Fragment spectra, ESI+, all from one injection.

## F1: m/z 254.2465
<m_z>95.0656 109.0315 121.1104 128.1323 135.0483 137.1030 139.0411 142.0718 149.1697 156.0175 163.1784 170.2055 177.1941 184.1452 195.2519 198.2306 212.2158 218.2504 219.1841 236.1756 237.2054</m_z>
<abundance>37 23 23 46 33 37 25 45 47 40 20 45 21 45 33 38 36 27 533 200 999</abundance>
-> Ion formula C16H32NO+; adduct and structure open. This scan alone may not settle the call. Much of the strong signal is not assigned to this ion. Observed at 750 s.

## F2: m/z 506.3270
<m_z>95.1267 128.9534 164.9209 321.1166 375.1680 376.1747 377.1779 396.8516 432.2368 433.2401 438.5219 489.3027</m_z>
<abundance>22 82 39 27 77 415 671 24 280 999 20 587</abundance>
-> Losses from the precursor: NH3 to 489.3027. Ranked ion formulas (unconfirmed): C29H48NO4S+ (score 0.46, explains 50%); C23H49NNaO9+ (score 0.14, explains 51%). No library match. Observed at 757 s.

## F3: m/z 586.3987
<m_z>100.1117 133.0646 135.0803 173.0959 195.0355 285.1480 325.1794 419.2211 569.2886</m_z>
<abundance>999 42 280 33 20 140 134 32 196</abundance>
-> Small ions: 135.0803 C9H11O+, 100.1117 C6H14N+. Ranked ion formulas (unconfirmed): C35H57NO4P+ (score 0.17, explains 88%). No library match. Observed at 773 s.

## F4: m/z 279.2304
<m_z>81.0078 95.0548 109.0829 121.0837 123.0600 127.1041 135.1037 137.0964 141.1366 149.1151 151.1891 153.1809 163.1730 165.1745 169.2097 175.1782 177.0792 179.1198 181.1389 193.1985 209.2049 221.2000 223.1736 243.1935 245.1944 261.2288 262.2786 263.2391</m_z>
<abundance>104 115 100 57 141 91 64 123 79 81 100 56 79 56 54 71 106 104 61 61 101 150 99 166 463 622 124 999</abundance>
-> Ion formula C18H31O2+; adduct and structure open. This scan alone may not settle the call. Much of the strong signal is not assigned to this ion. Observed at 782 s.

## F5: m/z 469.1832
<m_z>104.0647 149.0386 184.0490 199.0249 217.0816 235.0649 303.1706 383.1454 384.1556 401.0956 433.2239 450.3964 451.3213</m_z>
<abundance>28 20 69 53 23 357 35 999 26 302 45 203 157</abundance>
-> Tentative composition C26H29O8+. This scan alone may not settle the call. Much of the strong signal is not assigned to this ion. Observed at 828 s.

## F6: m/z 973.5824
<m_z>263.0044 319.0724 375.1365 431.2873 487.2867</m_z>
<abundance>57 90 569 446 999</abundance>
<ion>"" "C16H16O5P+" "" "" ""</ion>
-> Tentative composition C58H87O8P2+. This scan alone may not settle the call. (p = 0.81). Observed at 832 s.
Chance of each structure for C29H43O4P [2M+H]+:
- CC(C)(C)c1cc2c(c(C(C)(C)C)c1)OP(=O)(O)Oc1c(cc(C(C)(C)C)cc1C(C)(C)C)C2 (30%)
- not listed (70%)

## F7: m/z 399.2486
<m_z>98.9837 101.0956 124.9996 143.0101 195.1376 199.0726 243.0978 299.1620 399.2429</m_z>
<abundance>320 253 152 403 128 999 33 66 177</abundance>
<ion>"H4O4P+" "C6H13O+" "C2H6O4P+" "C2H8O5P+" "C12H19O2+" "C6H16O5P+" "" "C12H28O6P+ (loss of C6H12O)" ""</ion>
-> Likely Tri(butoxyethyl)phosphate, CCCCOCCOP(=O)(OCCOCCCC)OCCOCCCC (C18H39O7P, [M+H]+). Likely class: Organic phosphoric acids and derivatives. (p = 0.89). Observed at 834 s.
Chance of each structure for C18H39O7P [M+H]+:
- Tri(butoxyethyl)phosphate, CCCCOCCOP(=O)(OCCOCCCC)OCCOCCCC (89%)
- not listed (11%)

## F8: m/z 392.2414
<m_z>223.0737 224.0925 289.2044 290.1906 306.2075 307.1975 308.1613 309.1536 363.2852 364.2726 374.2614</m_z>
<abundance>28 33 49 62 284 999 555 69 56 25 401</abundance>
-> Tentative composition C22H34NO5+. Much of the strong signal is not assigned to this ion. Observed at 836 s.

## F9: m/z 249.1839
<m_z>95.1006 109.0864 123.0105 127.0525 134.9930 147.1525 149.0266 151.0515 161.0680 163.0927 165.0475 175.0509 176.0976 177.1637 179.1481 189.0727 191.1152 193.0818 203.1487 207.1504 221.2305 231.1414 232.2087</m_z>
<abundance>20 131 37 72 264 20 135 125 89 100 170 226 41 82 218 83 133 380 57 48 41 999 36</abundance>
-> Ion formula C16H25O2+; adduct and structure open. This scan alone may not settle the call. Much of the strong signal is not assigned to this ion. Observed at 862 s.

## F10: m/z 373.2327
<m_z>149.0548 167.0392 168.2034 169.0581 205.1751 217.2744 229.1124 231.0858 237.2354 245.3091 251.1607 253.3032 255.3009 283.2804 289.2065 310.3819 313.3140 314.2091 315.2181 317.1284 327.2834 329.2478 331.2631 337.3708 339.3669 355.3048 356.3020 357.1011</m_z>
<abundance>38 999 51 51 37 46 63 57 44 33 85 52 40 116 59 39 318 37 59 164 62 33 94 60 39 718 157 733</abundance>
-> Tentative composition C21H34NaO4+. This scan alone may not settle the call. Much of the strong signal is not assigned to this ion. Observed at 913 s.

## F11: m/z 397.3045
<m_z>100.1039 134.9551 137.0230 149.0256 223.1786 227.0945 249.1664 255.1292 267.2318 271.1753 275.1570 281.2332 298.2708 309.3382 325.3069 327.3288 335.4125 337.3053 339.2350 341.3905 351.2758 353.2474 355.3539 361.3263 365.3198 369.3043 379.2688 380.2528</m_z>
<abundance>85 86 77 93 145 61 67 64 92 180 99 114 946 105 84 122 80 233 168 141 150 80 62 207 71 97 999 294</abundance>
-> Tentative composition C22H41N2O4+. This scan alone may not settle the call. Observed at 920 s.

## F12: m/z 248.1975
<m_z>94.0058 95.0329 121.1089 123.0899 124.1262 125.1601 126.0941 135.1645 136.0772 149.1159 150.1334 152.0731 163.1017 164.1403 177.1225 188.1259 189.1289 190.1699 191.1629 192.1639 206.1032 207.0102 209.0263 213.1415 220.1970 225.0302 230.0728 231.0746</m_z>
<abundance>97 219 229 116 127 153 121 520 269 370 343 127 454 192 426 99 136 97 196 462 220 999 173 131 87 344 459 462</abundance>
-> Tentative composition C14H27NNaO+. Another ion of the same compound would help confirm this. Much of the strong signal is not assigned to this ion. Observed at 944 s.

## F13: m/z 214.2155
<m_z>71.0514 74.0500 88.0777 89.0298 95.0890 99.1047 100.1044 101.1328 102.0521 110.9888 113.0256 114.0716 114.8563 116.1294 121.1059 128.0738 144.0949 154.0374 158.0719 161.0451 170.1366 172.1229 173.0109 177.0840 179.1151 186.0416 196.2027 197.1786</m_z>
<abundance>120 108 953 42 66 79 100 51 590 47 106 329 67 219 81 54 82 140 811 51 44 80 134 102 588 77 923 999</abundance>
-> Tentative composition C13H28NO+. Much of the strong signal is not assigned to this ion. Observed at 956 s.

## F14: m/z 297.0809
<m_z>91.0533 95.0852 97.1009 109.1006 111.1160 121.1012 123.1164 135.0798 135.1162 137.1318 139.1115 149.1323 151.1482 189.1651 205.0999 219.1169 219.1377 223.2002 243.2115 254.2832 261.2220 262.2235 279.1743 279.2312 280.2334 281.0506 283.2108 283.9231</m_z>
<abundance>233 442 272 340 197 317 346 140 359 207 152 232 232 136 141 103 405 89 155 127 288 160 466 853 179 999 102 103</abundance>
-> Small ions: 139.1115 C9H15O+, 121.1012 C9H13+, 95.0852 C7H11+. No formula scored well. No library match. Observed at 996 s.

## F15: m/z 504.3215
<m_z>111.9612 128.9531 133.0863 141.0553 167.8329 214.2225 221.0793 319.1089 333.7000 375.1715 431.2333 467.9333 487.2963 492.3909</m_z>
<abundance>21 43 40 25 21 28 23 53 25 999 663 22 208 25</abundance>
<ion>"" "" "" "" "" "" "" "C17H20O4P+ (loss of C12H27N)" "" "C21H28O4P+ (loss of C8H19N)" "C25H36O4P+ (loss of C4H11N)" "" "C29H44O4P+ (loss of NH3)" ""</ion>
-> Tentative composition C29H47NO4P+. (p = 0.59). Observed at 1046 s.
Chance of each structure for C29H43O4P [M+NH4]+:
- CC(C)(C)c1cc2c(c(C(C)(C)C)c1)OP(=O)(O)Oc1c(cc(C(C)(C)C)cc1C(C)(C)C)C2 (47%)
- not listed (53%)

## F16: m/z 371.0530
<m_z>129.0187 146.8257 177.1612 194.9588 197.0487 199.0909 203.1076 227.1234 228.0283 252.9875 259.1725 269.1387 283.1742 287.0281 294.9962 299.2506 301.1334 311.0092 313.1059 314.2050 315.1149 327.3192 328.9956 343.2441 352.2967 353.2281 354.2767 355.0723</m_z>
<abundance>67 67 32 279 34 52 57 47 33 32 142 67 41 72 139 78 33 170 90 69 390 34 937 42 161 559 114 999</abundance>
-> Reads as metal adduct ion. This scan alone may not settle the call. (p = 0.73). Observed at 1077 s.

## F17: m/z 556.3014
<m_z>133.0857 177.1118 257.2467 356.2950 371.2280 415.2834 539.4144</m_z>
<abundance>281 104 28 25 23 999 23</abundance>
<ion>"" "" "" "" "" "C26H39O4+ (loss of C2H8NO4P)" ""</ion>
-> Tentative composition C28H47NO8P+. This scan alone may not settle the call. (p = 0.81). Observed at 1086 s.

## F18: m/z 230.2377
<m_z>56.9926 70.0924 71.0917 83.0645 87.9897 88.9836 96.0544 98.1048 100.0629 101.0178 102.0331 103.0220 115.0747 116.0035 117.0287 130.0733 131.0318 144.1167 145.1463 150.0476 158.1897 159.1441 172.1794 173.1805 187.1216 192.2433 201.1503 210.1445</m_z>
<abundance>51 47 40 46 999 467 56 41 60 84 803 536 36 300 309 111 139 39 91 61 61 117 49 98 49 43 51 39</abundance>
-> No formula scored well. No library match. Observed at 1103 s.

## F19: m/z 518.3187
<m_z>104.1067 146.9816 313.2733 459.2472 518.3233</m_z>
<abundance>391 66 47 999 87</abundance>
<ion>"C5H14NO+" "C2H5NaO4P+" "C19H37O3+" "C21H41NaO7P+ (loss of C3H9N)" "precursor"</ion>
-> Likely the lipid LPC 16:0 (C24H50NO7P, [M+Na]+). (p = 0.73). Observed at 1121 s.

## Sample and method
Source: Homo sapiens
Acquired on: LTQ Orbitrap Velos
Material: Calu-3 2B4 cells
Treatment: mock infection
Method: lipidomics, positive mode
Time: 12 hours
Title: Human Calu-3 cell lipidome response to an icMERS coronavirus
